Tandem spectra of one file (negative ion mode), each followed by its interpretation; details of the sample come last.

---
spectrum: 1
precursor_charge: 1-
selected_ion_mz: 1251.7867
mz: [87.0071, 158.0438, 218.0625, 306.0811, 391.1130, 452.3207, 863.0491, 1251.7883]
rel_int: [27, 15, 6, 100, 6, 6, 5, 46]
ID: C63H115N2O22-; most likely C63H116N2O22 as [M-H]-. No structure assigned. Estimated probability 0.77. Eluted at 10.8 min. CE 25.
Fragment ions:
87.0071 C3H3O3-
158.0438 C6H8NO4-
306.0811 C11H16NO9-
452.3207 C22H46NO8-
1251.7883 C63H115N2O22- (precursor)

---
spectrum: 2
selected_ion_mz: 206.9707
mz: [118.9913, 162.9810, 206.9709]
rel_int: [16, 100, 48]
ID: Reads as inorganic or metal-containing ion. A better scan would help confirm this. Estimated probability 0.78. Eluted at 10.9 min. CE 25.

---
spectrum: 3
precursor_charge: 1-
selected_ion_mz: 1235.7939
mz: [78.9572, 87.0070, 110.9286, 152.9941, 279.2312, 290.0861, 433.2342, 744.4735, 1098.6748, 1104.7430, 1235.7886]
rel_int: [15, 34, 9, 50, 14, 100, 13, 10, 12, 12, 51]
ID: Best ion formula, uncertain: C63H115N2O21-. Estimated probability 0.71. Eluted at 10.9 min. CE 25.
Fragment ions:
279.2312 C18H31O2-
290.0861 C11H16NO8-
433.2342 C28H33O4-
744.4735 C38H68N2O12-•
1235.7886 C63H115N2O21- (precursor)

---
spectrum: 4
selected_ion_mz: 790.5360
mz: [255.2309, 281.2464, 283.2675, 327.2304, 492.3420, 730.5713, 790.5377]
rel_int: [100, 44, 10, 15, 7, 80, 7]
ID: C45H77NO8P-; most likely C45H78NO8P as [M-H]-. No structure assigned. Estimated probability 0.93. The spectrum may be mixed. Eluted at 10.9 min. CE 25.
Fragment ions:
255.2309 C16H31O2-
281.2464 C18H33O2-
327.2304 C22H31O2-
492.3420 C25H51NO6P-
790.5377 C45H77NO8P- (precursor)
Ranked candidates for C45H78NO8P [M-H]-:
PE-NMe2(22:6(4Z,7Z,10Z,13Z,16Z,19Z)/16:0), CCC=CCC=CCC=CCC=CCC=CCC=CCCC(=O)OCC(COP(=O)(O)OCCN(C)C)OC(=O)CCCCCCCCCCCCCCC (14%)
PE-NMe2(16:0/22:6(4Z,7Z,10Z,13Z,16Z,19Z)), CCC=CCC=CCC=CCC=CCC=CCC=CCCC(=O)OC(COC(=O)CCCCCCCCCCCCCCC)COP(=O)(O)OCCN(C)C (13%)
PE-NMe2(20:5(5Z,8Z,11Z,14Z,17Z)/18:1(9Z)), CCC=CCC=CCC=CCC=CCC=CCCCC(=O)OCC(COP(=O)(O)OCCN(C)C)OC(=O)CCCCCCCC=CCCCCCCCC (9%)
PE-NMe2(18:1(9Z)/20:5(5Z,8Z,11Z,14Z,17Z)), CCC=CCC=CCC=CCC=CCC=CCCCC(=O)OC(COC(=O)CCCCCCCC=CCCCCCCCC)COP(=O)(O)OCCN(C)C (7%)
none of these (57%)

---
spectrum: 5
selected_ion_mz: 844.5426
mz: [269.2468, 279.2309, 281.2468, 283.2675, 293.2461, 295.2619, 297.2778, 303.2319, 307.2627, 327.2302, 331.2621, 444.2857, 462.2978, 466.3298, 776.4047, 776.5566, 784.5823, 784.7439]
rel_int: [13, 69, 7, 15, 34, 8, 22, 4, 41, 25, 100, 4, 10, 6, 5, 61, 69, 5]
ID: A weak lead: PE O-40:6, C45H80NO7P, [M-H+HCOONa]-. Another ion of the same compound would help confirm this. Estimated probability 0.66. The spectrum may be mixed. Eluted at 10.9 min. CE 25.
Fragment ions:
269.2468 C17H33O2-
279.2309 C18H31O2-
281.2468 C18H33O2-
293.2461 C19H33O2-
295.2619 C19H35O2-
297.2778 C19H37O2-
307.2627 C20H35O2-
327.2302 C22H31O2-
331.2621 C22H35O2-
462.2978 C30H40NO3-
466.3298 C30H44NO3-

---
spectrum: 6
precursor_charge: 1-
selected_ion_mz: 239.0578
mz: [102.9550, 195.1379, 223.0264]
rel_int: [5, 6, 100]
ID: Formula candidates: C11H12ClN2O2- (score 0.23, explains 38%); C10H12N2O3P- (score 0.08, explains 43%). Eluted at 10.9 min. CE 25.

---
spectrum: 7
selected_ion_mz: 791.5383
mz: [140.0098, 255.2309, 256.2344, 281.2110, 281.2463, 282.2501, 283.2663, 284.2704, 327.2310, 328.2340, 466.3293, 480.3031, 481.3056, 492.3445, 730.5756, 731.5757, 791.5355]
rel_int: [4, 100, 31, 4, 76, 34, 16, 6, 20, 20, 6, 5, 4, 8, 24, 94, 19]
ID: The ion is C45H77NO8P-. The selected precursor is its M+1 isotope peak. The spectrum may be mixed. Eluted at 10.9 min. CE 25.

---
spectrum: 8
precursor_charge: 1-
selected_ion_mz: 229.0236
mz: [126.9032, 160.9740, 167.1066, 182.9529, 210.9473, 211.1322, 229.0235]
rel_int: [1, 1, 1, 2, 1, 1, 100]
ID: Reads as inorganic or metal-containing ion. Estimated probability 0.80. Eluted at 11.0 min. CE 25.

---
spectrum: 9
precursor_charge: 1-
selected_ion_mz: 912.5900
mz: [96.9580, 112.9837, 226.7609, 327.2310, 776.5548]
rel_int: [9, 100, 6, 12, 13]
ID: The ion is C47H88NNaO12P-. Another ion of the same compound would help confirm this. Much of the strong signal is not assigned to this ion. Eluted at 11.0 min. CE 25.

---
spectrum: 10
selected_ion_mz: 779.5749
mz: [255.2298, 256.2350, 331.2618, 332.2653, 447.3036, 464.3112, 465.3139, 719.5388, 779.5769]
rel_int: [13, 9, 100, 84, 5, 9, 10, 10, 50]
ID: The ion is C45H81NO7P-. The selected precursor is its M+1 isotope peak. Eluted at 11.0 min. CE 25.

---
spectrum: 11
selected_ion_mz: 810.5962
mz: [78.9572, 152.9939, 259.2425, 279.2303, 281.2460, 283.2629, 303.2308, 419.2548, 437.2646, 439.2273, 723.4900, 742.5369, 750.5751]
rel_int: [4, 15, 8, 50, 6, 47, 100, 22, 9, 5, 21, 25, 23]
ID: Best ion formula, uncertain: C46H85NO8P-. Estimated probability 0.79. The spectrum may be mixed. Eluted at 11.0 min. CE 25.
Fragment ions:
152.9939 C3H6O5P-
279.2303 C18H31O2-
281.2460 C18H33O2-
283.2629 C18H35O2-
303.2308 C20H31O2-
437.2646 C21H42O7P-
723.4900 C41H72O8P- loss of C5H13N
750.5751 C44H81NO6P- loss of C2H4O2

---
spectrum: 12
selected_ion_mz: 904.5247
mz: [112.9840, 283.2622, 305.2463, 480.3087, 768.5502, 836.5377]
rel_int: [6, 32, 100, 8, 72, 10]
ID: A weak lead: PE 40:6, C45H78NO8P, [M+CF3COO]-. Another ion of the same compound would help confirm this. Estimated probability 0.59. Eluted at 11.0 min. CE 25.
Fragment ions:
283.2622 C18H35O2-
305.2463 C20H33O2-

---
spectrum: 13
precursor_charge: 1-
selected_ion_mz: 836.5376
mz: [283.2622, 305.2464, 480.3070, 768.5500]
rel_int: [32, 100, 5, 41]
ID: Probably PE 38:3, C43H80NO8P, as [M-H+HCOONa]-. Another ion of the same compound would help confirm this. Estimated probability 0.86. Eluted at 11.1 min. CE 25.
Fragment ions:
283.2622 C18H35O2-
305.2464 C20H33O2-
768.5500 C43H79NO8P- loss of CHNaO2

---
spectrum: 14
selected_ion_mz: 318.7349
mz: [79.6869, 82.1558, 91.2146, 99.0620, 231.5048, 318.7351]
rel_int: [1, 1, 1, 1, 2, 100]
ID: Reads as inorganic or metal-containing ion. A better scan would help confirm this. Estimated probability 0.78. Eluted at 11.1 min. CE 25.

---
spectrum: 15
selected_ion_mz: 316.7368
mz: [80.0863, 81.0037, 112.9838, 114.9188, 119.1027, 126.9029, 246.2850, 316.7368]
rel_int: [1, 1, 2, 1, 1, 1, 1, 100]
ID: Reads as inorganic or metal-containing ion. A better scan would help confirm this. Estimated probability 0.78. Eluted at 11.1 min. CE 25.

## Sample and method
MS platform: Thermo Q Exactive Plus Orbitrap
Sample metadata: method: negative mode, reversed phase C18; run type: pooled QC; material: Liver; chromatography: Reversed phase; ACQUITY UPLC CSH C18 (100 x 2.1mm,1.7um)
Dataset: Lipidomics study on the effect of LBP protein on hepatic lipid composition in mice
